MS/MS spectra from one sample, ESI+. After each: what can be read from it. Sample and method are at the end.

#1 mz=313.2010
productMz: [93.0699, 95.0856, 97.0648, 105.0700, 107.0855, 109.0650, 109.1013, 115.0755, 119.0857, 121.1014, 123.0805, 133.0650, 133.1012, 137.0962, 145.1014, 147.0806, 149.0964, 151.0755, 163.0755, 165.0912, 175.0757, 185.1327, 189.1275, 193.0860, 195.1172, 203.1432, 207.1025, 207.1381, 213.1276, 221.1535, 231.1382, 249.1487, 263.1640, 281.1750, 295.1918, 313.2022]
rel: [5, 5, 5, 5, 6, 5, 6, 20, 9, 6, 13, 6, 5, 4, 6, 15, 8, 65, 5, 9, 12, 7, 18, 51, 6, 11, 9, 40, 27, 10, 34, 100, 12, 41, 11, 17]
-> Likely formula C17H28O5 ([M+H]+, ion C17H29O5+). Confidence 0.83. tR 427 s.
Annotated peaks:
  313.2022: C17H29O5+ (precursor)
  281.1750: C16H25O4+ (loss of CH4O)
  263.1640: C16H23O3+ (loss of CH6O2)
  249.1487: C15H21O3+ (loss of C2H8O2)
  231.1382: C15H19O2+ (loss of C2H10O3)
  221.1535: C14H21O2+ (loss of C3H8O3)
  213.1276: C15H17O+
  207.1381: C13H19O2+
  203.1432: C14H19O+
  195.1172: C15H15+
  185.1327: C14H17+
  165.0912: C10H13O2+
  163.0755: C10H11O2+
  151.0755: C9H11O2+
  149.0964: C10H13O+
  147.0806: C10H11O+
  145.1014: C11H13+
  137.0962: C9H13O+
  133.0650: C9H9O+
  119.0857: C9H11+
  115.0755: C6H11O2+
  109.1013: C8H13+
  109.0650: C7H9O+
  107.0855: C8H11+
  105.0700: C8H9+
  97.0648: C6H9O+
  95.0856: C7H11+
  93.0699: C7H9+
Structure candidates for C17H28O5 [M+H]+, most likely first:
  Arteether, CCOC1OC2OC3(C)CCC4C(C)CCC(C1C)C24OO3 0.11
  methyl 9-(2-methoxy-3,4-dimethyl-5-oxofuran-2-yl)nonanoate, COC(=O)CCCCCCCCC1(OC)OC(=O)C(C)=C1C 0.10
  none of these 0.79

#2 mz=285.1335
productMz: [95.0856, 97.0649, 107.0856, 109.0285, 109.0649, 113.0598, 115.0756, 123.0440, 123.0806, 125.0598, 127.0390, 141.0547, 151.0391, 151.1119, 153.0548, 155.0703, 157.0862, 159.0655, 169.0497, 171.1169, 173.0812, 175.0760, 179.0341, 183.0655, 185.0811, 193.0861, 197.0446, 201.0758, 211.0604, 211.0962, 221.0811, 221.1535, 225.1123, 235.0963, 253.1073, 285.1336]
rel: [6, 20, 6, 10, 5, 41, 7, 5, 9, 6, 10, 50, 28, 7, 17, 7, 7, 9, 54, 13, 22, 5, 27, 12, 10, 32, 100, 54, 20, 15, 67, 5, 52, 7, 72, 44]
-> Likely formula C14H20O6 ([M+H]+, ion C14H21O6+). Confidence 0.85. tR 372 s.
Annotated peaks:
  285.1336: C14H21O6+ (precursor)
  253.1073: C13H17O5+ (loss of CH4O)
  235.0963: C13H15O4+ (loss of CH6O2)
  225.1123: C12H17O4+ (loss of C2H4O2)
  221.0811: C12H13O4+ (loss of C2H8O2)
  211.0962: C11H15O4+ (loss of C3H6O2)
  211.0604: C10H11O5+ (loss of C4H10O)
  201.0758: C9H13O5+ (loss of C5H8O)
  197.0446: C9H9O5+ (loss of C5H12O)
  193.0861: C11H13O3+ (loss of C3H8O3)
  185.0811: C9H13O4+
  183.0655: C9H11O4+
  175.0760: C11H11O2+
  173.0812: C8H13O4+
  171.1169: C13H15+
  169.0497: C8H9O4+
  159.0655: C7H11O4+
  157.0862: C8H13O3+
  155.0703: C8H11O3+
  153.0548: C8H9O3+
  151.1119: C10H15O+
  151.0391: C8H7O3+
  141.0547: C7H9O3+
  127.0390: C6H7O3+
  125.0598: C7H9O2+
  123.0440: C7H7O2+
  115.0756: C6H11O2+
  113.0598: C6H9O2+
  109.0649: C7H9O+
  109.0285: C6H5O2+
  107.0856: C8H11+
  97.0649: C6H9O+
  95.0856: C7H11+

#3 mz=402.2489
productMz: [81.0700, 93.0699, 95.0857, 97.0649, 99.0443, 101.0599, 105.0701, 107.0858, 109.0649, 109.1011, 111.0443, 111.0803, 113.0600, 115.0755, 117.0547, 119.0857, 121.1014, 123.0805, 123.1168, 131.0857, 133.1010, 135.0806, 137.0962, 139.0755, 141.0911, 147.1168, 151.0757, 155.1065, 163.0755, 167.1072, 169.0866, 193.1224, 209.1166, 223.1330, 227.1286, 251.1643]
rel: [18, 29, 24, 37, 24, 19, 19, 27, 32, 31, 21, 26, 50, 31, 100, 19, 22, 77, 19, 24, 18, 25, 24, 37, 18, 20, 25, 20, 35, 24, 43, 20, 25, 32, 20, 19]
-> Ion formula probably C20H36NO7+. Confidence 0.57. tR 441 s.
Annotated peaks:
  251.1643: C15H23O3+
  227.1286: C12H19O4+
  223.1330: C13H19O3+
  209.1166: C12H17O3+
  193.1224: C12H17O2+
  169.0866: C9H13O3+
  167.1072: C10H15O2+
  163.0755: C10H11O2+
  155.1065: C9H15O2+
  151.0757: C9H11O2+
  147.1168: C11H15+
  141.0911: C8H13O2+
  139.0755: C8H11O2+
  137.0962: C9H13O+
  135.0806: C9H11O+
  123.1168: C9H15+
  119.0857: C9H11+
  117.0547: C5H9O3+
  115.0755: C6H11O2+
  113.0600: C6H9O2+
  111.0803: C7H11O+
  111.0443: C6H7O2+
  109.1011: C8H13+
  109.0649: C7H9O+
  107.0858: C8H11+
  105.0701: C8H9+
  101.0599: C5H9O2+
  99.0443: C5H7O2+
  97.0649: C6H9O+
  95.0857: C7H11+
  93.0699: C7H9+
  81.0700: C6H9+
Structure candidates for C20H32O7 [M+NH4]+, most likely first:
  CCCCC(O)C=CC(=O)OC1C(C)OC2(CO)CC(C)C(=O)OC2C1C 0.06
  Botcinin E, CCCCC(O)C=CC(=O)OC1C(C)OC2(C)C(O)C(C)C(=O)OC2C1C 0.06
  none of these 0.88

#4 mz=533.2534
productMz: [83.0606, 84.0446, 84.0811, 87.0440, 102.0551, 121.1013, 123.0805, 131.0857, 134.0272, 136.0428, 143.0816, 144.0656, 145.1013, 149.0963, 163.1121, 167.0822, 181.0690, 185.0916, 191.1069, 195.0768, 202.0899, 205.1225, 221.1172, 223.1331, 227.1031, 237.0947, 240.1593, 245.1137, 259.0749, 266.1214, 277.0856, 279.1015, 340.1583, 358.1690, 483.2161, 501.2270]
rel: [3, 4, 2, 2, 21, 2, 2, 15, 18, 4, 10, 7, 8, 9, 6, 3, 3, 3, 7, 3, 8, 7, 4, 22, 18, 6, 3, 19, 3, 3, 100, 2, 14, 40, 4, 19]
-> Losses from the precursor: CH4O to 501.2270. Tentative formulas, best first: C24H41N2O9S+ (100% of fragment height). If C24H41N2O9S+: main product ions: 501.2270 C23H37N2O8S+, 483.2161 C23H35N2O7S+, 358.1690 C17H28NO5S+, 340.1583 C17H26NO4S+, 245.1137 C10H17N2O5+, 237.0947 C13H17O2S+, 227.1031 C10H15N2O4+, 223.1331 C13H19O3+, 205.1225 C13H17O2+, 202.0899 C9H16NO2S+, 191.1069 C12H15O2+, 163.1121 C11H15O+, 149.0963 C10H13O+, 145.1013 C11H13+, 144.0656 C6H10NO3+, 143.0816 C6H11N2O2+, 136.0428 C4H10NO2S+, 134.0272 C4H8NO2S+, 102.0551 C4H8NO2+. tR 373 s.

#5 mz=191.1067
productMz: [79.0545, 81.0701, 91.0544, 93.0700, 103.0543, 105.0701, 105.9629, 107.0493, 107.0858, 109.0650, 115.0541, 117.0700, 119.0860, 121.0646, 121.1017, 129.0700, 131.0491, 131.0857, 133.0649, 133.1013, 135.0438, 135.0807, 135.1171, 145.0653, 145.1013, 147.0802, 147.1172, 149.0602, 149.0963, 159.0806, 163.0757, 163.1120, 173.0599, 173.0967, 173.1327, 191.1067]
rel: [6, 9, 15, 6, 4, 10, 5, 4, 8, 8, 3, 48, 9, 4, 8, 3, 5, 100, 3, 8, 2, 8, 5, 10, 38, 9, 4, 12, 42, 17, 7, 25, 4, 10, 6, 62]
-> The ion is C12H15O2+. A better scan would help confirm this. Confidence 0.98. tR 394 s.
Annotated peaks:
  191.1067: C12H15O2+ (precursor)
  173.0967: C12H13O+ (loss of H2O)
  163.1120: C11H15O+ (loss of CO)
  163.0757: C10H11O2+ (loss of C2H4)
  159.0806: C11H11O+ (loss of CH4O)
  149.0963: C10H13O+ (loss of C2H2O)
  149.0602: C9H9O2+ (loss of C3H6)
  147.0802: C10H11O+ (loss of C2H4O)
  145.1013: C11H13+ (loss of CH2O2)
  145.0653: C10H9O+ (loss of C2H6O)
  135.1171: C10H15+ (loss of C2O2)
  135.0807: C9H11O+ (loss of C3H4O)
  131.0491: C9H7O+ (loss of C3H8O)
  121.0646: C8H9O+ (loss of C4H6O)
  119.0860: C9H11+ (loss of C3H4O2)
  117.0700: C9H9+ (loss of C3H6O2)
  109.0650: C7H9O+ (loss of C5H6O)
  107.0858: C8H11+ (loss of C4H4O2)
  107.0493: C7H7O+ (loss of C5H8O)
  105.0701: C8H9+ (loss of C4H6O2)
  103.0543: C8H7+ (loss of C4H8O2)
  93.0700: C7H9+ (loss of C5H6O2)
  91.0544: C7H7+
  81.0701: C6H9+
  79.0545: C6H7+

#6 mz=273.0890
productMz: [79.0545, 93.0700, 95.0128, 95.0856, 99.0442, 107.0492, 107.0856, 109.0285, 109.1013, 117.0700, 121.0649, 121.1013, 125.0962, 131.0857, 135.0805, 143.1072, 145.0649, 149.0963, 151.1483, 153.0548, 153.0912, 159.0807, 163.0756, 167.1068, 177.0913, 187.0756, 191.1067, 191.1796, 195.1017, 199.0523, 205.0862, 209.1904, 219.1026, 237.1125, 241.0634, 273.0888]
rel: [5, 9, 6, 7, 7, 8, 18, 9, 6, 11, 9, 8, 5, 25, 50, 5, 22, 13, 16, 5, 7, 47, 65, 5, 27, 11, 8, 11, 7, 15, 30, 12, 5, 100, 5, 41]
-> Likely formula C13H17ClO4 ([M+H]+, ion C13H18ClO4+). Confidence 0.82. tR 441 s.
Annotated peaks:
  273.0888: C13H18ClO4+ (precursor)
  241.0634: C12H14ClO3+ (loss of CH4O)
  237.1125: C13H17O4+ (loss of HCl)
  219.1026: C13H15O3+ (loss of H3ClO)
  205.0862: C12H13O3+ (loss of CH5ClO)
  199.0523: C10H12ClO2+ (loss of C3H6O2)
  195.1017: C11H15O3+ (loss of C2H3ClO)
  191.1067: C12H15O2+ (loss of CH3ClO2)
  187.0756: C12H11O2+ (loss of CH7ClO2)
  177.0913: C11H13O2+ (loss of C2H5ClO2)
  167.1068: C10H15O2+
  163.0756: C10H11O2+
  159.0807: C11H11O+
  153.0912: C9H13O2+
  153.0548: C8H9O3+
  149.0963: C10H13O+
  145.0649: C10H9O+
  143.1072: C8H15O2+
  135.0805: C9H11O+
  125.0962: C8H13O+
  121.0649: C8H9O+
  117.0700: C9H9+
  109.1013: C8H13+
  109.0285: C6H5O2+
  107.0856: C8H11+
  107.0492: C7H7O+
  99.0442: C5H7O2+
  95.0856: C7H11+
  95.0128: C5H3O2+
  93.0700: C7H9+
  79.0545: C6H7+

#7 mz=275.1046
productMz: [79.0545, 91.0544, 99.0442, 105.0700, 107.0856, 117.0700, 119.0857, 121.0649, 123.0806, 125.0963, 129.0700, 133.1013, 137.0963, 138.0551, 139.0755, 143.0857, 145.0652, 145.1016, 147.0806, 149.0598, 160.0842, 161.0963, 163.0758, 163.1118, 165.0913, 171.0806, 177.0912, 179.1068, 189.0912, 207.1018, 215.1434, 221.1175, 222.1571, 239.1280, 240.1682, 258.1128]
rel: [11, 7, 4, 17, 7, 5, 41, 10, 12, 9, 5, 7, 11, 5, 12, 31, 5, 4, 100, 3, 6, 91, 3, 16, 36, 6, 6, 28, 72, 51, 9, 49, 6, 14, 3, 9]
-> Ion formula probably C13H20ClO4+. Confidence 0.53. tR 426 s.
Annotated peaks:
  239.1280: C13H19O4+ (loss of HCl)
  221.1175: C13H17O3+ (loss of H3ClO)
  207.1018: C12H15O3+ (loss of CH5ClO)
  189.0912: C12H13O2+ (loss of CH7ClO2)
  179.1068: C11H15O2+ (loss of C2H5ClO2)
  177.0912: C11H13O2+ (loss of C2H7ClO2)
  171.0806: C12H11O+
  165.0913: C10H13O2+
  163.1118: C11H15O+
  161.0963: C11H13O+
  147.0806: C10H11O+
  145.1016: C11H13+
  145.0652: C10H9O+
  143.0857: C11H11+
  139.0755: C8H11O2+
  137.0963: C9H13O+
  129.0700: C10H9+
  125.0963: C8H13O+
  121.0649: C8H9O+
  119.0857: C9H11+
  117.0700: C9H9+
  107.0856: C8H11+
  105.0700: C8H9+
  99.0442: C5H7O2+
  91.0544: C7H7+
  79.0545: C6H7+

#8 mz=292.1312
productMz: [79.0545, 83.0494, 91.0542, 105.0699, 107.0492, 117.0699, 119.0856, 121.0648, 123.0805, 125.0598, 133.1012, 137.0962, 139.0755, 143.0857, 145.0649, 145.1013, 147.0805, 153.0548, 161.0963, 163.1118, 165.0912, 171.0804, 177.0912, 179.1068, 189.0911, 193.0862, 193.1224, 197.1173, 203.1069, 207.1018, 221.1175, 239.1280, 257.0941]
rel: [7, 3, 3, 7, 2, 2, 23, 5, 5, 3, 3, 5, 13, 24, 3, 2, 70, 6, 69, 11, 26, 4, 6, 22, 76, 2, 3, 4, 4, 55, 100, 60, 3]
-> Small ions: 165.0912 C10H13O2+, 163.1118 C11H15O+, 153.0548 C8H9O3+, 143.0857 C11H11+, 139.0755 C8H11O2+, 119.0856 C9H11+, 105.0699 C8H9+, 79.0545 C6H7+. Tentative formulas, best first: C12H23NO5P+ (98% of fragment height). tR 420 s.

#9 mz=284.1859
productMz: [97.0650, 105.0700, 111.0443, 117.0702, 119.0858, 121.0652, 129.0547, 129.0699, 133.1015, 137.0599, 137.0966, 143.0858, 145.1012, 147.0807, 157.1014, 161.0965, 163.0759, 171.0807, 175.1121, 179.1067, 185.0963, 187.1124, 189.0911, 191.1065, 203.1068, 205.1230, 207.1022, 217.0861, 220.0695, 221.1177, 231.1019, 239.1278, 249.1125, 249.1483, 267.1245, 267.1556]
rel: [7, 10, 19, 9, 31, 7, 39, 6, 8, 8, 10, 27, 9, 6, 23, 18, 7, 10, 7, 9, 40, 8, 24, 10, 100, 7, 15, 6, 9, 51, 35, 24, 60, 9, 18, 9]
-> Likely formula C15H22O4 ([M+NH4]+, ion C15H26NO4+). Confidence 0.84. tR 366 s.
Annotated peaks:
  249.1483: C15H21O3+ (loss of H2O + NH3)
  239.1278: C13H19O4+ (loss of C2H7N)
  221.1177: C13H17O3+ (loss of C2H9NO)
  207.1022: C12H15O3+ (loss of C3H11NO)
  205.1230: C13H17O2+ (loss of C2H9NO2)
  203.1068: C13H15O2+ (loss of C2H11NO2)
  191.1065: C12H15O2+ (loss of C3H11NO2)
  189.0911: C12H13O2+ (loss of C3H13NO2)
  187.1124: C13H15O+ (loss of C2H11NO3)
  185.0963: C13H13O+ (loss of C2H13NO3)
  179.1067: C11H15O2+
  175.1121: C12H15O+
  171.0807: C12H11O+
  157.1014: C12H13+
  147.0807: C10H11O+
  145.1012: C11H13+
  143.0858: C11H11+
  137.0966: C9H13O+
  137.0599: C8H9O2+
  129.0699: C10H9+
  129.0547: C6H9O3+
  121.0652: C8H9O+
  119.0858: C9H11+
  117.0702: C9H9+
  111.0443: C6H7O2+
  105.0700: C8H9+
  97.0650: C6H9O+

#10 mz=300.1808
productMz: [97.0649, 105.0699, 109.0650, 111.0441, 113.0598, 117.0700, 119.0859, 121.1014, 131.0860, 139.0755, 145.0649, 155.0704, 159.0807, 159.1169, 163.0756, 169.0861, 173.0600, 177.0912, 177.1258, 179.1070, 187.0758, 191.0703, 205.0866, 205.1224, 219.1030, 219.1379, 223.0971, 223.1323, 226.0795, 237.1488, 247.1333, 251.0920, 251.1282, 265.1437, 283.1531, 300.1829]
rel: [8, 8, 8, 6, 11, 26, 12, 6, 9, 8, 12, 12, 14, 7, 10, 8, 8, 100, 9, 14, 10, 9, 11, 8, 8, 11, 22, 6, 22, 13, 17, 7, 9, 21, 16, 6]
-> Likely formula C15H22O5 ([M+NH4]+, ion C15H26NO5+). Confidence 0.97. tR 378 s.
Annotated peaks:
  300.1829: C15H26NO5+ (precursor)
  265.1437: C15H21O4+ (loss of H2O + NH3)
  251.1282: C14H19O4+ (loss of CH7NO)
  247.1333: C15H19O3+ (loss of 2 H2O + NH3)
  237.1488: C14H21O3+ (loss of CH5NO2)
  223.1323: C13H19O3+ (loss of C2H7NO2)
  223.0971: C12H15O4+ (loss of C3H11NO)
  219.1379: C14H19O2+ (loss of CH7NO3)
  205.1224: C13H17O2+ (loss of C2H9NO3)
  205.0866: C12H13O3+ (loss of C3H13NO2)
  187.0758: C12H11O2+
  179.1070: C11H15O2+
  169.0861: C9H13O3+
  163.0756: C10H11O2+
  159.1169: C12H15+
  159.0807: C11H11O+
  155.0704: C8H11O3+
  145.0649: C10H9O+
  139.0755: C8H11O2+
  119.0859: C9H11+
  117.0700: C9H9+
  113.0598: C6H9O2+
  111.0441: C6H7O2+
  109.0650: C7H9O+
  105.0699: C8H9+
  97.0649: C6H9O+

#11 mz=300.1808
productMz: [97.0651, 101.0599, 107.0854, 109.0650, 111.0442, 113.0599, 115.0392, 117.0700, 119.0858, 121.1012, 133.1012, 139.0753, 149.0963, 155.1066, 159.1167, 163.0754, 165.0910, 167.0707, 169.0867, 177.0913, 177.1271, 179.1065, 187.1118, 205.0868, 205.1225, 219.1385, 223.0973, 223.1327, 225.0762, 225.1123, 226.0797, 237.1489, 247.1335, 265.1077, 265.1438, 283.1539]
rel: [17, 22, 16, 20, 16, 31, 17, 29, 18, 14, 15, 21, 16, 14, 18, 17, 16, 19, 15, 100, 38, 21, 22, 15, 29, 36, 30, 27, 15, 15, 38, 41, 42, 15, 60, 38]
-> Likely formula C15H22O5 ([M+NH4]+, ion C15H26NO5+). Confidence 0.95. tR 372 s.
Annotated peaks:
  283.1539: C15H23O5+ (loss of NH3)
  265.1438: C15H21O4+ (loss of H2O + NH3)
  247.1335: C15H19O3+ (loss of 2 H2O + NH3)
  237.1489: C14H21O3+ (loss of CH5NO2)
  225.1123: C12H17O4+ (loss of C3H9NO)
  223.1327: C13H19O3+ (loss of C2H7NO2)
  223.0973: C12H15O4+ (loss of C3H11NO)
  219.1385: C14H19O2+ (loss of CH7NO3)
  205.1225: C13H17O2+ (loss of C2H9NO3)
  205.0868: C12H13O3+ (loss of C3H13NO2)
  187.1118: C13H15O+
  179.1065: C11H15O2+
  177.1271: C12H17O+
  169.0867: C9H13O3+
  167.0707: C9H11O3+
  165.0910: C10H13O2+
  163.0754: C10H11O2+
  159.1167: C12H15+
  155.1066: C9H15O2+
  149.0963: C10H13O+
  139.0753: C8H11O2+
  119.0858: C9H11+
  117.0700: C9H9+
  115.0392: C5H7O3+
  113.0599: C6H9O2+
  111.0442: C6H7O2+
  109.0650: C7H9O+
  107.0854: C8H11+
  101.0599: C5H9O2+
  97.0651: C6H9O+

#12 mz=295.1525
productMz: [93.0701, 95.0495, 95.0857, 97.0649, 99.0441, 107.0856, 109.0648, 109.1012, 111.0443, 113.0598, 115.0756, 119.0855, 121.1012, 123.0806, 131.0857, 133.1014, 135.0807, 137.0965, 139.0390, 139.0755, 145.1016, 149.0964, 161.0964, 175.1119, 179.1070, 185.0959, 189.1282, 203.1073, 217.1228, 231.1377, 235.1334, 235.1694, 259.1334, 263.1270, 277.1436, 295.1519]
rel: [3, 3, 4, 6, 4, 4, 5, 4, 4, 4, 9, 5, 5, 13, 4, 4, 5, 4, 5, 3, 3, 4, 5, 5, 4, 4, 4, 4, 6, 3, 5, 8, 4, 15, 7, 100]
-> Losses from the precursor: CH4O to 263.1270, CH2O2 + H2O to 231.1377. Small ions: 149.0964 C10H13O+, 145.1016 C11H13+, 139.0755 C8H11O2+, 139.0390 C7H7O3+, 137.0965 C9H13O+, 135.0807 C9H11O+, 119.0855 C9H11+, 115.0756 C6H11O2+, 113.0598 C6H9O2+, 111.0443 C6H7O2+, 109.1012 C8H13+, 109.0648 C7H9O+, 107.0856 C8H11+, 99.0441 C5H7O2+, 97.0649 C6H9O+, 95.0857 C7H11+, 95.0495 C6H7O+, 93.0701 C7H9+. tR 378 s.

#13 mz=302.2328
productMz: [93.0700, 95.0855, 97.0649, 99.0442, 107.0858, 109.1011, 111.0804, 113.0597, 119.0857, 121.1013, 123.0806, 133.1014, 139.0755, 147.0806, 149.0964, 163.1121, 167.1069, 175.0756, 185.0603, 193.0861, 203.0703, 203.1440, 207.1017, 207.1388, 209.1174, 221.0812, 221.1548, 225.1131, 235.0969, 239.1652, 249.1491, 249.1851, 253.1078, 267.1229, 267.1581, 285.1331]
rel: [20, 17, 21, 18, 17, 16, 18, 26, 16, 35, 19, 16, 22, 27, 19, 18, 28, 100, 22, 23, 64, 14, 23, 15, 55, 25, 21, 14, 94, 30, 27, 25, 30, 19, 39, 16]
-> Likely formula C16H28O4 ([M+NH4]+, ion C16H32NO4+). Some main peaks are unassigned, so the spectrum may be mixed. tR 407 s.

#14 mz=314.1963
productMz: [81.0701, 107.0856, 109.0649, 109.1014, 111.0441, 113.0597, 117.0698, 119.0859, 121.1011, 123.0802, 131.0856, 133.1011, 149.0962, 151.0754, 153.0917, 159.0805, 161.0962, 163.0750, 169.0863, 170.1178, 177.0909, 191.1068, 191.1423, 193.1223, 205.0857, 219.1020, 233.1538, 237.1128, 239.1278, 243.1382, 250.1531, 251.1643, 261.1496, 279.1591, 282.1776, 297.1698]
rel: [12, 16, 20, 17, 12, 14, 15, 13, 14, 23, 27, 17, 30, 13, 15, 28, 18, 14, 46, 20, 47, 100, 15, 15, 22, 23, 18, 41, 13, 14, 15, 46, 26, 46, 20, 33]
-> The ion is C16H28NO5+. Confidence 0.98. tR 418 s.
Annotated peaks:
  297.1698: C16H25O5+ (loss of NH3)
  279.1591: C16H23O4+ (loss of H2O + NH3)
  261.1496: C16H21O3+ (loss of 2 H2O + NH3)
  251.1643: C15H23O3+ (loss of CH5NO2)
  243.1382: C16H19O2+ (loss of H9NO3)
  239.1278: C13H19O4+ (loss of C3H9NO)
  237.1128: C13H17O4+ (loss of C3H11NO)
  233.1538: C15H21O2+ (loss of CH7NO3)
  219.1020: C13H15O3+ (loss of C3H13NO2)
  193.1223: C12H17O2+
  191.1423: C13H19O+
  170.1178: C9H16NO2+
  169.0863: C9H13O3+
  163.0750: C10H11O2+
  161.0962: C11H13O+
  159.0805: C11H11O+
  153.0917: C9H13O2+
  151.0754: C9H11O2+
  149.0962: C10H13O+
  119.0859: C9H11+
  117.0698: C9H9+
  113.0597: C6H9O2+
  111.0441: C6H7O2+
  109.1014: C8H13+
  109.0649: C7H9O+
  107.0856: C8H11+
  81.0701: C6H9+

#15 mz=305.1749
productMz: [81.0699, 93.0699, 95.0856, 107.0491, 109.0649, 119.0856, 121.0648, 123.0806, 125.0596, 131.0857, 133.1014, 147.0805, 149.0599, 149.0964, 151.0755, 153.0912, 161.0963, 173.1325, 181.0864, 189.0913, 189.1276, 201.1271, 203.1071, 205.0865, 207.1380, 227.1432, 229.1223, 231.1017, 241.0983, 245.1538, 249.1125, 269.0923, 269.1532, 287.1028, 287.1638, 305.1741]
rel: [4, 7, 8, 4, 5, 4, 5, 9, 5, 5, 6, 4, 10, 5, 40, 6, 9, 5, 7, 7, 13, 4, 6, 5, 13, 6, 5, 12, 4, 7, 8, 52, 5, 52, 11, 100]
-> The ion is C18H25O4+. Confidence 0.97. tR 443 s.
Annotated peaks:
  305.1741: C18H25O4+ (precursor)
  287.1638: C18H23O3+ (loss of H2O)
  269.1532: C18H21O2+ (loss of 2 H2O)
  249.1125: C14H17O4+ (loss of C4H8)
  245.1538: C16H21O2+ (loss of C2H4O2)
  231.1017: C14H15O3+ (loss of C4H10O)
  229.1223: C15H17O2+ (loss of C3H8O2)
  227.1432: C16H19O+ (loss of C2H6O3)
  207.1380: C13H19O2+ (loss of C5H6O2)
  205.0865: C12H13O3+
  203.1071: C13H15O2+
  201.1271: C14H17O+
  189.1276: C13H17O+
  189.0913: C12H13O2+
  181.0864: C10H13O3+
  173.1325: C13H17+
  161.0963: C11H13O+
  153.0912: C9H13O2+
  151.0755: C9H11O2+
  149.0964: C10H13O+
  149.0599: C9H9O2+
  147.0805: C10H11O+
  125.0596: C7H9O2+
  121.0648: C8H9O+
  119.0856: C9H11+
  109.0649: C7H9O+
  107.0491: C7H7O+
  95.0856: C7H11+
  93.0699: C7H9+
  81.0699: C6H9+

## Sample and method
Sample origin: Pseudo-nitzschia cuspidata
Instrument: Q Exactive
Treatment: jasmonic acid
Method: Q Exactive
Study: 220420 PcuspJA EnvMetabOrbi
Repository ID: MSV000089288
